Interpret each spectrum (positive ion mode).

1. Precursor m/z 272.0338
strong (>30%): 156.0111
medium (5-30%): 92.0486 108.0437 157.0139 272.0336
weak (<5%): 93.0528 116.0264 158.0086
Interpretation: Tentatively sulfamethizole, Cc1nnc(NS(=O)(=O)c2ccc(N)cc2)s1 (C9H10N4O2S2, [M+H]+). The selected precursor is its M+1 isotope peak. Retention time: 2.7 min.

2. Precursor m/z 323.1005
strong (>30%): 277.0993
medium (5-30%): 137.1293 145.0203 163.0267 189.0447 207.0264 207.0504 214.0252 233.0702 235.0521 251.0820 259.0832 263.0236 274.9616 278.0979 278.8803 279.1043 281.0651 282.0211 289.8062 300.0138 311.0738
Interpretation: Reads as metal adduct ion. Retention time: 2.0 min.

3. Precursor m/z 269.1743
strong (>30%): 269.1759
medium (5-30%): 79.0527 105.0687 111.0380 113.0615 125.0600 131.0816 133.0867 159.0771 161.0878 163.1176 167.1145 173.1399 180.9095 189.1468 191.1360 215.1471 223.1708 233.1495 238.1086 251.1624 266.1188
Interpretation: Likely formula C15H24O4 ([M+H]+, ion C15H25O4+). Retention time: 2.6 min.

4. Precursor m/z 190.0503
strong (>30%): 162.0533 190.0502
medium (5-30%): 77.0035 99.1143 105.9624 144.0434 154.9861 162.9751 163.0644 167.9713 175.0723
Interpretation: Composition C10H8NO3+; not identified further. This scan alone may not settle the call. Retention time: 2.1 min.

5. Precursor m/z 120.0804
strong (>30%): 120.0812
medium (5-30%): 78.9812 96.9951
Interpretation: Ion formula probably C8H10N+. Retention time: 0.8 min.

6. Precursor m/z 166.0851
strong (>30%): 120.0809
medium (5-30%): 74.9549 77.0384 84.9590 107.0471 118.9474 124.0886 131.0469 144.9213 166.0846
weak (<5%): 103.0527 120.0583 125.9863 126.0065 149.0603
Interpretation: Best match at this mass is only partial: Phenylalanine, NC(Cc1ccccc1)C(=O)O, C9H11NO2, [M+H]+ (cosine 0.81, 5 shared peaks). Ranked ion formulas (unconfirmed): C9H12NO2+ 0.68. Top candidate: [M+H]+ of C9H11NO2. Assuming C9H12NO2+: assigned ions: 120.0809 C8H10N+, 77.0384 C6H5+. Retention time: 0.8 min.

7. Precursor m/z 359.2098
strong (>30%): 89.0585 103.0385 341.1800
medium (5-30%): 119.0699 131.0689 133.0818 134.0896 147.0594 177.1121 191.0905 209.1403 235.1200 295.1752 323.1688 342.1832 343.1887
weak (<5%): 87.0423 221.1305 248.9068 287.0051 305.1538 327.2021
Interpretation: Likely magnesium adduct ion: MgC17H35O4S+. Retention time: 2.5 min.

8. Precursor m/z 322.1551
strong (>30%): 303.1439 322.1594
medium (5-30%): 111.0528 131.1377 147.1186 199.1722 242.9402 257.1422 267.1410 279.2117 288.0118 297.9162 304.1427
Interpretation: Ion formula probably C19H20N3O2+. This scan alone may not settle the call. Retention time: 2.2 min.

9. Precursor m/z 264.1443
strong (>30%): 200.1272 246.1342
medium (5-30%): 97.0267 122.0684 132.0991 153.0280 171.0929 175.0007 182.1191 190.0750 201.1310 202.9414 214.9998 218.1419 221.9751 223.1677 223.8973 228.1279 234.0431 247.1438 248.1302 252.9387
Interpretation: Ion formula probably C11H22NO6+. Retention time: 0.5 min.
Assigned peaks: 200.1272 = C10H18NO3+ (loss of CH2O2 + H2O); 246.1342 = C11H20NO5+ (loss of H2O)

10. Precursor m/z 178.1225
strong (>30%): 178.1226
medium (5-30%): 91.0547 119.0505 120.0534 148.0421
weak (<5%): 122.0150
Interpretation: Composition C11H16NO+; not identified further. Retention time: 1.8 min.

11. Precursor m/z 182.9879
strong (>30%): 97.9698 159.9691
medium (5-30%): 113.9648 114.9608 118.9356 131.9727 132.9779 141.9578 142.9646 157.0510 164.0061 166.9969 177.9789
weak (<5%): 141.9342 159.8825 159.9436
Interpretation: Reads as inorganic or metal-containing ion. Retention time: 0.9 min.

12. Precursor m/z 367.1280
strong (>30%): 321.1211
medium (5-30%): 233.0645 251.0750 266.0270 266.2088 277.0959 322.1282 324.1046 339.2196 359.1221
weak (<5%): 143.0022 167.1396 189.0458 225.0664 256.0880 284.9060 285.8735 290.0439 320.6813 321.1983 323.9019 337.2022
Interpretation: Ion formula probably C20H19N2O5+. Retention time: 2.3 min.
Assigned peaks: 225.0664 = C13H9N2O2+; 277.0959 = C17H13N2O2+ (loss of C3H6O3); 321.1211 = C19H17N2O3+ (loss of CH2O2)

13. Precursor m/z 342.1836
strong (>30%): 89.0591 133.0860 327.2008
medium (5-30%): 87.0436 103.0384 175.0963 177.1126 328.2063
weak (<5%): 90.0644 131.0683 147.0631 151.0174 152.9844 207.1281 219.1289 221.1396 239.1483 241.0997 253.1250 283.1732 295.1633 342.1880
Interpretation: Likely magnesium adduct ion: MgC18H28N3S+. Retention time: 2.5 min.

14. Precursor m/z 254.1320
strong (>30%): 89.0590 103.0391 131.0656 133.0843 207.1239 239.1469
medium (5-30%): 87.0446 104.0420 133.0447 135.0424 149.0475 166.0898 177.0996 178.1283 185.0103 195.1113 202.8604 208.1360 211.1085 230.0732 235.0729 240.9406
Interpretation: Likely magnesium adduct ion: MgC8H21N3O3Na+. Retention time: 2.0 min.

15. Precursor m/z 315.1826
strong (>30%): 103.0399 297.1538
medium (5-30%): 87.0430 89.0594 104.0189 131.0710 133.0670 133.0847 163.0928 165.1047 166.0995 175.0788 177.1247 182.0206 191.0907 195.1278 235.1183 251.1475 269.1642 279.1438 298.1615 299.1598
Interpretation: Likely magnesium adduct ion: MgC15H31O3S+. Retention time: 2.3 min.

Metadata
Organism or sample type: Homo sapiens
Instrument: maXis
Study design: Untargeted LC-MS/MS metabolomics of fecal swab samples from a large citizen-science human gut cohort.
Material: feces
Extract: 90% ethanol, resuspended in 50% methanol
Clinical group: unhealthy (not otherwise specified)
Dataset: AmericanGut3K dataset
Repository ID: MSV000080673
